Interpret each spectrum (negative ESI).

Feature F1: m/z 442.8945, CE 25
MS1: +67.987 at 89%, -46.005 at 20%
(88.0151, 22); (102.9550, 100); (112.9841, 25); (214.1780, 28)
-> Likely inorganic or metal-containing ion. Observed at 664 s.

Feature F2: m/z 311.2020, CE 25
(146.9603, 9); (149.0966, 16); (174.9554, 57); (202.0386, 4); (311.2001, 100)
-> Tentative composition C21H27O2-. The spectrum may be mixed. Observed at 664 s.

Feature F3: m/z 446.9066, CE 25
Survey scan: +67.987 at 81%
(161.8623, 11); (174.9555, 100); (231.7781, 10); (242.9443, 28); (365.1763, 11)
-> Likely inorganic or metal-containing ion. Observed at 665 s.

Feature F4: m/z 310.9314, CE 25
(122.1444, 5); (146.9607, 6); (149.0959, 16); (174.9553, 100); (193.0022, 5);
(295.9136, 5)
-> Likely inorganic or metal-containing ion. The spectrum may be mixed. Observed at 665 s.

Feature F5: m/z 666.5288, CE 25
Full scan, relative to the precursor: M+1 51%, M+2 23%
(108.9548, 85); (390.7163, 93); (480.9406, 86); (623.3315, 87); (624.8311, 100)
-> Likely inorganic or metal-containing ion. Observed at 667 s.

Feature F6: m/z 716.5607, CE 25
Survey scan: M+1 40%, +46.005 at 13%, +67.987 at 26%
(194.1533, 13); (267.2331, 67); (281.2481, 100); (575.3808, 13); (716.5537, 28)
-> A weak lead: PE O-35:1, C40H80NO7P, [M-H]-. Observed at 670 s.
Peak formulas, by exact mass: 267.2331 C17H31O2-; 281.2481 C18H33O2-; 716.5537 precursor

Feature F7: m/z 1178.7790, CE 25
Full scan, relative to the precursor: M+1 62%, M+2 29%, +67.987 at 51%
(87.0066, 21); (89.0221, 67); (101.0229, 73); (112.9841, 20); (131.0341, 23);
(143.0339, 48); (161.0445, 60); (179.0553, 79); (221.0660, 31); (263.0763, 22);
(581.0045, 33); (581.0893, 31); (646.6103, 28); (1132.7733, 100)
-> Composition C61H112NO20-; not identified further. Observed at 670 s.

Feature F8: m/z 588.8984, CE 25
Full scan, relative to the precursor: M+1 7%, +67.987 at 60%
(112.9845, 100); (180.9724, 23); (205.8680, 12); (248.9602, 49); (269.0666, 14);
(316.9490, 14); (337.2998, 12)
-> Likely inorganic or metal-containing ion. Observed at 673 s.

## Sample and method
Organism: Homo sapiens
MS platform: Thermo Q Exactive Orbitrap
This injection: blank or medium control
Extract: methanol-chloroform lipid extraction
Medium: DMEM with 10% fetal bovine serum
Genotype: control shRNA (shNC)
Material: renal cancer cells
Strain: RCC4
Method: negative ion mode
Title: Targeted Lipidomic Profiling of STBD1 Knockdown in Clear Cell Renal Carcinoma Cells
